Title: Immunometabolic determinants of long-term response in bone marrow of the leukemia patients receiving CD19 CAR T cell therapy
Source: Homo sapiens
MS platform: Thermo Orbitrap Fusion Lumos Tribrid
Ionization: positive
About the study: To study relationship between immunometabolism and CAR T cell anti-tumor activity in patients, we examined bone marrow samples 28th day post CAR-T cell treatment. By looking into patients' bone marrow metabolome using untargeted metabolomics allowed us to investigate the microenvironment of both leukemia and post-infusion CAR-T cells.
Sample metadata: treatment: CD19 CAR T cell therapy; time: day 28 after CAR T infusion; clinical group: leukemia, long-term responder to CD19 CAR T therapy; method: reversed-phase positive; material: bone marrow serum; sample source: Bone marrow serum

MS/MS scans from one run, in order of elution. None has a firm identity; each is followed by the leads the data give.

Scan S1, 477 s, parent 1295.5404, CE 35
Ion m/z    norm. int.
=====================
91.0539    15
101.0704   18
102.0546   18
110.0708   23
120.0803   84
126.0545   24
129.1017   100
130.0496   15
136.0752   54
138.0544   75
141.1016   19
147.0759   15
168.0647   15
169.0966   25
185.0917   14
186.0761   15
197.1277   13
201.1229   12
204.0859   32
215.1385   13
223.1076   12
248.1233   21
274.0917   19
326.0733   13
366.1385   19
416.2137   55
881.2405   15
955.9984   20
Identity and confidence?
Small ions: 169.0966 C8H13N2O2+, 168.0647 C8H10NO3+, 147.0759 C5H11N2O3+, 141.1016 C7H13N2O+, 138.0544 C7H8NO2+, 136.0752 C8H10NO+, 130.0496 C5H8NO3+, 129.1017 C6H13N2O+, 126.0545 C6H8NO2+, 120.0803 C8H10N+, 110.0708 C5H8N3+, 102.0546 C4H8NO2+, 101.0704 C4H9N2O+, 91.0539 C7H7+.

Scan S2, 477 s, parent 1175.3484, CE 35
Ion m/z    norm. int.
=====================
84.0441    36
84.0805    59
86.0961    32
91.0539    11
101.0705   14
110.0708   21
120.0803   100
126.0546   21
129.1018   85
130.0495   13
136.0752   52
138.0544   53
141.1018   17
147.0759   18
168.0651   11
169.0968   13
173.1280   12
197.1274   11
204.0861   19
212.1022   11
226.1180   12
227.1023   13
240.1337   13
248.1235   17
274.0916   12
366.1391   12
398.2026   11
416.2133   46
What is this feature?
Small ions: 173.1280 C8H17N2O2+, 169.0968 C8H13N2O2+, 168.0651 C8H10NO3+, 147.0759 C5H11N2O3+, 141.1018 C7H13N2O+, 138.0544 C7H8NO2+, 136.0752 C8H10NO+, 130.0495 C5H8NO3+, 129.1018 C6H13N2O+, 126.0546 C6H8NO2+, 120.0803 C8H10N+, 110.0708 C5H8N3+, 101.0705 C4H9N2O+, 91.0539 C7H7+, 86.0961 C5H12N+, 84.0805 C5H10N+, 84.0441 C4H6NO+.

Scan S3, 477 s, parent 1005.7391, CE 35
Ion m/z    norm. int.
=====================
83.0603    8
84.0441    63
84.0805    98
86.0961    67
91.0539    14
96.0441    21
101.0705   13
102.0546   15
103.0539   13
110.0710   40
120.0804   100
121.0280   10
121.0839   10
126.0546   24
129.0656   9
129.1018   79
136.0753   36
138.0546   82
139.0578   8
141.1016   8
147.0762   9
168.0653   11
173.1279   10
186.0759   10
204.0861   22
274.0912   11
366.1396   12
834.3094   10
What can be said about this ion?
Small ions: 173.1279 C8H17N2O2+, 168.0653 C8H10NO3+, 147.0762 C5H11N2O3+, 141.1016 C7H13N2O+, 138.0546 C7H8NO2+, 136.0753 C8H10NO+, 129.1018 C6H13N2O+, 129.0656 C5H9N2O2+, 126.0546 C6H8NO2+, 120.0804 C8H10N+, 110.0710 C5H8N3+, 103.0539 C8H7+, 102.0546 C4H8NO2+, 101.0705 C4H9N2O+, 96.0441 C5H6NO+, 91.0539 C7H7+, 86.0961 C5H12N+, 84.0805 C5H10N+, 84.0441 C4H6NO+, 83.0603 C4H7N2+.

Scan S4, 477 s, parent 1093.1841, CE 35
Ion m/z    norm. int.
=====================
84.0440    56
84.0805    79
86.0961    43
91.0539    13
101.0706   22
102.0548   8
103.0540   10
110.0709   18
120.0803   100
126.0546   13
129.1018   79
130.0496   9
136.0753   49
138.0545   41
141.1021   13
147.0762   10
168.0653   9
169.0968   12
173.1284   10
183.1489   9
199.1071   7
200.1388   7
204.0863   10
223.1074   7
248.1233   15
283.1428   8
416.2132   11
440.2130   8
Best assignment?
Small ions: 173.1284 C8H17N2O2+, 169.0968 C8H13N2O2+, 168.0653 C8H10NO3+, 147.0762 C5H11N2O3+, 141.1021 C7H13N2O+, 138.0545 C7H8NO2+, 136.0753 C8H10NO+, 130.0496 C5H8NO3+, 129.1018 C6H13N2O+, 126.0546 C6H8NO2+, 120.0803 C8H10N+, 110.0709 C5H8N3+, 103.0540 C8H7+, 102.0548 C4H8NO2+, 101.0706 C4H9N2O+, 91.0539 C7H7+, 86.0961 C5H12N+, 84.0805 C5H10N+, 84.0440 C4H6NO+. The spectrum may be mixed.

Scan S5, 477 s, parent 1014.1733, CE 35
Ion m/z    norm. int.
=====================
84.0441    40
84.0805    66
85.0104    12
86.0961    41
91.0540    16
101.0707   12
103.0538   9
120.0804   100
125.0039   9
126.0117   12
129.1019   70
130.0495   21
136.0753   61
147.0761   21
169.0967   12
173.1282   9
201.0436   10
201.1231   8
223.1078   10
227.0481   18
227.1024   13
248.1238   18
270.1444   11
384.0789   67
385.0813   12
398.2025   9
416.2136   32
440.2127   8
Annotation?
Small ions: 173.1282 C8H17N2O2+, 169.0967 C8H13N2O2+, 147.0761 C5H11N2O3+, 136.0753 C8H10NO+, 130.0495 C5H8NO3+, 129.1019 C6H13N2O+, 120.0804 C8H10N+, 103.0538 C8H7+, 101.0707 C4H9N2O+, 91.0540 C7H7+, 86.0961 C5H12N+, 84.0805 C5H10N+, 84.0441 C4H6NO+. The spectrum may be mixed.

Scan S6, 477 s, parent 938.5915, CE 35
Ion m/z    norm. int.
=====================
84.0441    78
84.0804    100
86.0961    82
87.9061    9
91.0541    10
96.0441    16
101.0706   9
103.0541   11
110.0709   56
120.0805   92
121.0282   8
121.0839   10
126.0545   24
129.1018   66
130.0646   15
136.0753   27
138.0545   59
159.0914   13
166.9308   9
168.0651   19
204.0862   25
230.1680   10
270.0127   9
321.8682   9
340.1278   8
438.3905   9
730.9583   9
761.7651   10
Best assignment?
Small ions: 168.0651 C8H10NO3+, 159.0914 C10H11N2+, 138.0545 C7H8NO2+, 136.0753 C8H10NO+, 130.0646 C9H8N+, 129.1018 C6H13N2O+, 126.0545 C6H8NO2+, 120.0805 C8H10N+, 110.0709 C5H8N3+, 103.0541 C8H7+, 101.0706 C4H9N2O+, 96.0441 C5H6NO+, 91.0541 C7H7+, 86.0961 C5H12N+, 84.0804 C5H10N+, 84.0441 C4H6NO+.

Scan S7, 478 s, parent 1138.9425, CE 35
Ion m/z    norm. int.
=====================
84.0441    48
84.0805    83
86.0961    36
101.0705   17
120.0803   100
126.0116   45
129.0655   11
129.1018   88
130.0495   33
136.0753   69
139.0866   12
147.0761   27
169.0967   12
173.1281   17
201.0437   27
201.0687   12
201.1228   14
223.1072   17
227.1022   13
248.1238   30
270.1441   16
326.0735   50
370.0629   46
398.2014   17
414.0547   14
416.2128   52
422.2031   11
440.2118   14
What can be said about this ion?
Small ions: 173.1281 C8H17N2O2+, 169.0967 C8H13N2O2+, 147.0761 C5H11N2O3+, 139.0866 C7H11N2O+, 136.0753 C8H10NO+, 130.0495 C5H8NO3+, 129.1018 C6H13N2O+, 129.0655 C5H9N2O2+, 120.0803 C8H10N+, 101.0705 C4H9N2O+, 86.0961 C5H12N+, 84.0805 C5H10N+, 84.0441 C4H6NO+. The spectrum may be mixed.

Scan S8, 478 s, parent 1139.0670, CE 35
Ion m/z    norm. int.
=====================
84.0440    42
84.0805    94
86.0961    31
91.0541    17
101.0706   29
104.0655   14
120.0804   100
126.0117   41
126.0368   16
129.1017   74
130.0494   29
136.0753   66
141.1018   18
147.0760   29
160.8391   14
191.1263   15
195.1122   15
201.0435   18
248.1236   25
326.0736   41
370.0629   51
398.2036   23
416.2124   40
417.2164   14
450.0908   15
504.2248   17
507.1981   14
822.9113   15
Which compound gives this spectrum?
Small ions: 147.0760 C5H11N2O3+, 141.1018 C7H13N2O+, 136.0753 C8H10NO+, 130.0494 C5H8NO3+, 129.1017 C6H13N2O+, 120.0804 C8H10N+, 101.0706 C4H9N2O+, 91.0541 C7H7+, 86.0961 C5H12N+, 84.0805 C5H10N+, 84.0440 C4H6NO+. The spectrum may be mixed.

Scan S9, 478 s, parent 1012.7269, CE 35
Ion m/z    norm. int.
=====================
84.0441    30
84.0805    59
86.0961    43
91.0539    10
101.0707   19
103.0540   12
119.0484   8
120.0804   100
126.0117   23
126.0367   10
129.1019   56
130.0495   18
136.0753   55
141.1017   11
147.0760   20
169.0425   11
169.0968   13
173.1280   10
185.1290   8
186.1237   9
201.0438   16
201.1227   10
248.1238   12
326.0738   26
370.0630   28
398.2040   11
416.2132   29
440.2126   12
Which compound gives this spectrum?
Small ions: 173.1280 C8H17N2O2+, 169.0968 C8H13N2O2+, 147.0760 C5H11N2O3+, 141.1017 C7H13N2O+, 136.0753 C8H10NO+, 130.0495 C5H8NO3+, 129.1019 C6H13N2O+, 120.0804 C8H10N+, 119.0484 C8H7O+, 103.0540 C8H7+, 101.0707 C4H9N2O+, 91.0539 C7H7+, 86.0961 C5H12N+, 84.0805 C5H10N+, 84.0441 C4H6NO+. The spectrum may be mixed.

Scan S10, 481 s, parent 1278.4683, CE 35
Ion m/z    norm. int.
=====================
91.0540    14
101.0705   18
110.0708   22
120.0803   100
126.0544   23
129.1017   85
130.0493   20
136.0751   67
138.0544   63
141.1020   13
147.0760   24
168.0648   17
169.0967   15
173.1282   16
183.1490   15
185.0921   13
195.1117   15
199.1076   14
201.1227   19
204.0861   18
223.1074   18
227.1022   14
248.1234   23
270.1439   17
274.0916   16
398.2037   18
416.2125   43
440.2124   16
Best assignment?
Small ions: 173.1282 C8H17N2O2+, 169.0967 C8H13N2O2+, 168.0648 C8H10NO3+, 147.0760 C5H11N2O3+, 141.1020 C7H13N2O+, 138.0544 C7H8NO2+, 136.0751 C8H10NO+, 130.0493 C5H8NO3+, 129.1017 C6H13N2O+, 126.0544 C6H8NO2+, 120.0803 C8H10N+, 110.0708 C5H8N3+, 101.0705 C4H9N2O+, 91.0540 C7H7+.

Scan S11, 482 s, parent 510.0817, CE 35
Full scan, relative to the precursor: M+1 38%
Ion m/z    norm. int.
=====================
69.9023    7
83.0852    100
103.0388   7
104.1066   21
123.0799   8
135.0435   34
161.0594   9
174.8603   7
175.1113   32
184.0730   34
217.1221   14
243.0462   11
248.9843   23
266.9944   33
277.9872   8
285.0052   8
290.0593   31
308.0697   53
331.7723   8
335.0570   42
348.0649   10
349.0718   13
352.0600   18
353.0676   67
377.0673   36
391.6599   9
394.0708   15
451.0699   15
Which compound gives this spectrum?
Small ions: 123.0799 C8H11O+, 104.1066 C5H14NO+, 103.0388 C4H7O3+, 83.0852 C6H11+.

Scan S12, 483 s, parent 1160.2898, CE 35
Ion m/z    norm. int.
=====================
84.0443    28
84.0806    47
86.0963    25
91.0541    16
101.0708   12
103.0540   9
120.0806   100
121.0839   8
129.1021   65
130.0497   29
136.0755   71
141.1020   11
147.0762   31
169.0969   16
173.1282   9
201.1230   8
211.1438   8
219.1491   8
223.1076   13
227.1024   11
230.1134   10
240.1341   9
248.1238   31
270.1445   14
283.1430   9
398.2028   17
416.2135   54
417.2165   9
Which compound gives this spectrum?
Small ions: 173.1282 C8H17N2O2+, 169.0969 C8H13N2O2+, 147.0762 C5H11N2O3+, 141.1020 C7H13N2O+, 136.0755 C8H10NO+, 130.0497 C5H8NO3+, 129.1021 C6H13N2O+, 120.0806 C8H10N+, 103.0540 C8H7+, 101.0708 C4H9N2O+, 91.0541 C7H7+, 86.0963 C5H12N+, 84.0806 C5H10N+, 84.0443 C4H6NO+.

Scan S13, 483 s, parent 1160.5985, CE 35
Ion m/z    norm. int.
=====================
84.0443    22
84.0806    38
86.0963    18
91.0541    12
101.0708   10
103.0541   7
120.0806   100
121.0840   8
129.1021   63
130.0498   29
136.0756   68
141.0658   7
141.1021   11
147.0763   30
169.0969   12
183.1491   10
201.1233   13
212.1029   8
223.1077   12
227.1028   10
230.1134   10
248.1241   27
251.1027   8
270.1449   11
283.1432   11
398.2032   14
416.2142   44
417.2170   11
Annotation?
Small ions: 169.0969 C8H13N2O2+, 147.0763 C5H11N2O3+, 141.1021 C7H13N2O+, 141.0658 C6H9N2O2+, 136.0756 C8H10NO+, 130.0498 C5H8NO3+, 129.1021 C6H13N2O+, 120.0806 C8H10N+, 103.0541 C8H7+, 101.0708 C4H9N2O+, 91.0541 C7H7+, 86.0963 C5H12N+, 84.0806 C5H10N+, 84.0443 C4H6NO+. The spectrum may be mixed.

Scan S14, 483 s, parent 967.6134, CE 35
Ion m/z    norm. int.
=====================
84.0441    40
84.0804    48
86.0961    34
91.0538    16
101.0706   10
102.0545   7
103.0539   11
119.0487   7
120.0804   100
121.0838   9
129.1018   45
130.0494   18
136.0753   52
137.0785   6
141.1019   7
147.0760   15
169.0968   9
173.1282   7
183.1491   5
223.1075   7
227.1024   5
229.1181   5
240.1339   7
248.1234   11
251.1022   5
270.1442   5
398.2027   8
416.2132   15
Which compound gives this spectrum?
Small ions: 173.1282 C8H17N2O2+, 169.0968 C8H13N2O2+, 147.0760 C5H11N2O3+, 141.1019 C7H13N2O+, 136.0753 C8H10NO+, 130.0494 C5H8NO3+, 129.1018 C6H13N2O+, 120.0804 C8H10N+, 103.0539 C8H7+, 102.0545 C4H8NO2+, 101.0706 C4H9N2O+, 91.0538 C7H7+, 86.0961 C5H12N+, 84.0804 C5H10N+, 84.0441 C4H6NO+. The spectrum may be mixed.

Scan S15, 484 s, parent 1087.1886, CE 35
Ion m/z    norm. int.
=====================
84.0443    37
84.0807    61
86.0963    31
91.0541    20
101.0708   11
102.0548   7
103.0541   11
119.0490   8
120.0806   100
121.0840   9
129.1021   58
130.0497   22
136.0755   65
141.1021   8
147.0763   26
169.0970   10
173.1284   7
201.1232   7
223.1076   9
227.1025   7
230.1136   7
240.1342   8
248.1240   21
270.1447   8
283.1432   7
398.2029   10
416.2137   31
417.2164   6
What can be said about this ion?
Small ions: 173.1284 C8H17N2O2+, 169.0970 C8H13N2O2+, 147.0763 C5H11N2O3+, 141.1021 C7H13N2O+, 136.0755 C8H10NO+, 130.0497 C5H8NO3+, 129.1021 C6H13N2O+, 120.0806 C8H10N+, 103.0541 C8H7+, 102.0548 C4H8NO2+, 101.0708 C4H9N2O+, 91.0541 C7H7+, 86.0963 C5H12N+, 84.0807 C5H10N+, 84.0443 C4H6NO+. The spectrum may be mixed.

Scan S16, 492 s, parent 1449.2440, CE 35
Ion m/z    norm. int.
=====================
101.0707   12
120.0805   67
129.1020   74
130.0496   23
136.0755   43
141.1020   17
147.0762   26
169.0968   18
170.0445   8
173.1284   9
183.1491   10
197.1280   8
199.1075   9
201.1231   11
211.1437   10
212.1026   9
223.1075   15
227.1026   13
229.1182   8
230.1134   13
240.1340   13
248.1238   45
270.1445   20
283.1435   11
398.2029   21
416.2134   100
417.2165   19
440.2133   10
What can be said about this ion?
Small ions: 173.1284 C8H17N2O2+, 170.0445 C7H8NO4+, 169.0968 C8H13N2O2+, 147.0762 C5H11N2O3+, 141.1020 C7H13N2O+, 136.0755 C8H10NO+, 130.0496 C5H8NO3+, 129.1020 C6H13N2O+, 120.0805 C8H10N+, 101.0707 C4H9N2O+. The spectrum may be mixed.

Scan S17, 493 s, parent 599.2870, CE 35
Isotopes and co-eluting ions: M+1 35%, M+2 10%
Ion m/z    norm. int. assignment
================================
160.0752   7          C10H10NO+
239.1175   7          C15H15N2O+
283.1072   6          C16H15N2O3+
284.1150   5
295.1069   4          C17H15N2O3+
297.1229   22         C17H17N2O3+
299.1386   11         C17H19N2O3+
313.1543   6          C18H21N2O3+
316.1440   6          C20H18N3O+
330.1597   11         C21H20N3O+
331.1674   38         C23H23O2+
344.1750   70         C22H22N3O+
346.1905   4          C22H24N3O+
370.1539   6          C23H20N3O2+
372.1694   5          C23H22N3O2+
384.1703   5          C24H22N3O2+
386.1854   6          C24H24N3O2+
390.1805   20         C23H24N3O3+
402.1810   5
404.1962   36         C24H26N3O3+
416.1962   10         C25H26N3O3+
417.2037   8
418.2119   11         C25H28N3O3+
445.1988   24         C28H29O5+
476.2171   100        C27H30N3O5+
477.2249   40         C29H33O6+
478.2326   7          C27H32N3O5+
599.2853   40         precursor
What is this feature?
C34H39N4O6+; most likely C34H38N4O6 as [M+H]+. No structure assigned. Confidence 0.88.

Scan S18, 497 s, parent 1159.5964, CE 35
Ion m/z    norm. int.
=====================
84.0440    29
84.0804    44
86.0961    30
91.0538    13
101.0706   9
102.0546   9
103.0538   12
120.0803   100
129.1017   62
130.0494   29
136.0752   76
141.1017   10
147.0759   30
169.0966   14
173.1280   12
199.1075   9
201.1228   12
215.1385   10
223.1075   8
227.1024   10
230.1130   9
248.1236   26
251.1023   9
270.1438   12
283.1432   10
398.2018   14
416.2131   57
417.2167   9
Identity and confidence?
Small ions: 173.1280 C8H17N2O2+, 169.0966 C8H13N2O2+, 147.0759 C5H11N2O3+, 141.1017 C7H13N2O+, 136.0752 C8H10NO+, 130.0494 C5H8NO3+, 129.1017 C6H13N2O+, 120.0803 C8H10N+, 103.0538 C8H7+, 102.0546 C4H8NO2+, 101.0706 C4H9N2O+, 91.0538 C7H7+, 86.0961 C5H12N+, 84.0804 C5H10N+, 84.0440 C4H6NO+. The spectrum may be mixed.

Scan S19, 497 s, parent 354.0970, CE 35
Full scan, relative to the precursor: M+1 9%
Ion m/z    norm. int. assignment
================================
55.0541    5          C4H7+
65.0382    6          C5H5+
91.0538    31         C7H7+
95.0489    6          C6H7O+
96.0884    5
107.0488   49         C7H7O+
118.0649   8          C8H8N+
119.0489   10         C8H7O+
121.0280   60         C7H5O2+
123.0800   5
135.0435   7          C8H7O2+
147.0437   14         C9H7O2+
148.0389   100        C8H6NO2+
149.0228   74         C8H5O3+
149.0340   11
178.9632   4
188.0332   5          C10H6NO3+
193.0489   32         C10H9O4+
193.0880   10
194.0962   10         C14H12N+
208.0752   5          C14H10NO+
209.0834   6
236.0700   11         C15H10NO2+
238.0858   17         C15H12NO2+
253.0729   19         C15H11NO3+•
266.0812   11         C16H12NO3+ (loss of C3H4O3)
282.0760   13         C16H12NO4+ (loss of C3H4O2)
354.0963   83         precursor
What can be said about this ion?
Best ion formula, uncertain: C19H16NO6+. Confidence 0.59.
